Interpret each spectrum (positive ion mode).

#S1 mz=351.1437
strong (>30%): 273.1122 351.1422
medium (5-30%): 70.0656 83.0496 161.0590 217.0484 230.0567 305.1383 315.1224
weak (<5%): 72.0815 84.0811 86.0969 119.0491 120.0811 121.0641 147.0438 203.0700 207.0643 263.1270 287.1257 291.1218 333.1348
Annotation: Fragments with one fitting formula: 120.0811 C8H10N+, 119.0491 C8H7O+, 86.0969 C5H12N+, 84.0811 C5H10N+, 83.0496 C5H7O+, 70.0656 C4H8N+. It comes off at 2.4 min.

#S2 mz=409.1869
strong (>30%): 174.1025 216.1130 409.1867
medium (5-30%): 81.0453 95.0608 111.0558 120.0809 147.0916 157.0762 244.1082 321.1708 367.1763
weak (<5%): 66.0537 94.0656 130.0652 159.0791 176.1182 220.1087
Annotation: Fragments with one fitting formula: 174.1025 C10H12N3+, 157.0762 C10H9N2+, 147.0916 C9H11N2+, 120.0809 C8H10N+, 111.0558 C5H7N2O+, 95.0608 C5H7N2+, 81.0453 C4H5N2+. It comes off at 2.4 min.

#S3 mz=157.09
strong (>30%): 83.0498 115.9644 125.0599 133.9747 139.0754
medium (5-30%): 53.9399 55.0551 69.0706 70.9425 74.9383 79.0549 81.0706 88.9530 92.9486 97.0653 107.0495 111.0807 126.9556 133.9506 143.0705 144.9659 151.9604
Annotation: Not annotated. It comes off at 2.4 min.

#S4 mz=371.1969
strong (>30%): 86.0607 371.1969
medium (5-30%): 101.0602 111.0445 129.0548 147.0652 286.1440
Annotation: Fragments with one fitting formula: 147.0652 C6H11O4+, 129.0548 C6H9O3+, 111.0445 C6H7O2+, 101.0602 C5H9O2+, 86.0607 C4H8NO+. It comes off at 2.4 min.

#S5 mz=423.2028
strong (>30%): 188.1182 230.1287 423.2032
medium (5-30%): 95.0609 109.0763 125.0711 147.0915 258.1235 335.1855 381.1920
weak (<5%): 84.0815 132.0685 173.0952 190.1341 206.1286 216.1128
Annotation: Fragments with one fitting formula: 125.0711 C6H9N2O+, 109.0763 C6H9N2+, 95.0609 C5H7N2+. It comes off at 2.4 min.

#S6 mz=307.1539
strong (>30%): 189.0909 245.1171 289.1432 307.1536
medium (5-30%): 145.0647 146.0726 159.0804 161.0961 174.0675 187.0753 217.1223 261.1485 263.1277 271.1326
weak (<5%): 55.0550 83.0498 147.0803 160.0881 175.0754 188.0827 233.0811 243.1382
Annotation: Fragments with one fitting formula: 161.0961 C11H13O+, 159.0804 C11H11O+, 147.0803 C10H11O+, 145.0647 C10H9O+. It comes off at 2.5 min.

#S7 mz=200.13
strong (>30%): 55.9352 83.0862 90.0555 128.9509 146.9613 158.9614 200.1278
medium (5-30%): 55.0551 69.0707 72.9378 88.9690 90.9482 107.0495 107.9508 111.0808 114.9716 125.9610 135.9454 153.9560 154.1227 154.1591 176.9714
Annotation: Fragments with one fitting formula: 154.1227 C9H16NO+, 111.0808 C7H11O+, 90.0555 C3H8NO2+, 83.0862 C6H11+. It comes off at 2.5 min.

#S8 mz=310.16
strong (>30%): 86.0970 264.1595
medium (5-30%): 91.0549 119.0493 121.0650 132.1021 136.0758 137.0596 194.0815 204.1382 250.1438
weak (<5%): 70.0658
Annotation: Fragments with one fitting formula: 136.0758 C8H10NO+, 132.1021 C6H14NO2+, 121.0650 C8H9O+, 91.0549 C7H7+, 86.0970 C5H12N+. It comes off at 2.5 min.

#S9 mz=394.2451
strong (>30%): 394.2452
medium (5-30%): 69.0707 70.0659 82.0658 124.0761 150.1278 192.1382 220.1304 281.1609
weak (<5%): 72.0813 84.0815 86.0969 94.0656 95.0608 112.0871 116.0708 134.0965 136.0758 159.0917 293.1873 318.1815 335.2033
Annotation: Fragments with one fitting formula: 159.0917 C10H11N2+, 150.1278 C10H16N+, 136.0758 C8H10NO+, 134.0965 C9H12N+, 124.0761 C7H10NO+, 116.0708 C5H10NO2+, 112.0871 C5H10N3+, 95.0608 C5H7N2+, 94.0656 C6H8N+, 86.0969 C5H12N+, 72.0813 C4H10N+. It comes off at 2.5 min.

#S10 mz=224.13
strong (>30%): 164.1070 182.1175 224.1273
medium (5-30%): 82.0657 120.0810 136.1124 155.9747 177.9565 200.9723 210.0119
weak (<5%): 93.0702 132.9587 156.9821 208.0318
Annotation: Fragments with one fitting formula: 164.1070 C10H14NO+, 136.1124 C9H14N+, 120.0810 C8H10N+, 82.0657 C5H8N+. It comes off at 2.5 min.

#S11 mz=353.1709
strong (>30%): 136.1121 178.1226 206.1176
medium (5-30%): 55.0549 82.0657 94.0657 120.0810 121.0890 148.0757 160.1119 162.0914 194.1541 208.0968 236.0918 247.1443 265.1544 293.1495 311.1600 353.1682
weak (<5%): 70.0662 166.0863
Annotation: Fragments with one fitting formula: 162.0914 C10H12NO+, 148.0757 C9H10NO+, 136.1121 C9H14N+, 120.0810 C8H10N+, 94.0657 C6H8N+, 82.0657 C5H8N+. It comes off at 2.6 min.

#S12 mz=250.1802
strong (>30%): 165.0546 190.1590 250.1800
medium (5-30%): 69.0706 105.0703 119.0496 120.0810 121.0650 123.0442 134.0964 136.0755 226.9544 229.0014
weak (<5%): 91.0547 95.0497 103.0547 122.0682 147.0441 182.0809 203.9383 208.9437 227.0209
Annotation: Fragments with one fitting formula: 134.0964 C9H12N+, 123.0442 C7H7O2+, 121.0650 C8H9O+, 120.0810 C8H10N+, 105.0703 C8H9+, 103.0547 C8H7+, 95.0497 C6H7O+, 91.0547 C7H7+. It comes off at 2.6 min.

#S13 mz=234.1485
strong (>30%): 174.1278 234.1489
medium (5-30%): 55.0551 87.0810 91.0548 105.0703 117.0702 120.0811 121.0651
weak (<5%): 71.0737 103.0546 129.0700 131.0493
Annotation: Fragments with one fitting formula: 174.1278 C12H16N+, 121.0651 C8H9O+, 120.0811 C8H10N+, 117.0702 C9H9+, 105.0703 C8H9+, 91.0548 C7H7+, 87.0810 C5H11O+. It comes off at 2.6 min.

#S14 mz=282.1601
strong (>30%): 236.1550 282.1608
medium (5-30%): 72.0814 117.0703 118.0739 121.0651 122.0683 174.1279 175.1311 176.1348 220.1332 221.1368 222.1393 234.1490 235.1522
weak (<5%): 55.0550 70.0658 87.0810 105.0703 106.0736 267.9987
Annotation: Best ion formula, uncertain: C15H22NO4+. What was isolated is the M+2 isotope of that ion. It comes off at 2.6 min.

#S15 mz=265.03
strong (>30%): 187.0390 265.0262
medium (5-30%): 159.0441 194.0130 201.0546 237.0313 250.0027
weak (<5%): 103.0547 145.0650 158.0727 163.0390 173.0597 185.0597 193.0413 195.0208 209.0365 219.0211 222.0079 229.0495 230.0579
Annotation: Probably not a sample metabolite as such: calcium adduct ion, CaC12H14O2Cl+. It comes off at 2.6 min.

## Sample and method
Source: Nigrospora oryzae
MS platform: Q Exactive Plus
Study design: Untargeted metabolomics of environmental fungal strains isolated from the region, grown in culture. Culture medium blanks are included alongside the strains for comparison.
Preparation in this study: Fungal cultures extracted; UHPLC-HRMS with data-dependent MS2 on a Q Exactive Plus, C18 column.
Method: UHPLC-HRMS ddMS2 C18 Q Exactive Plus
Study: environmental fungi dataset 01
Keywords: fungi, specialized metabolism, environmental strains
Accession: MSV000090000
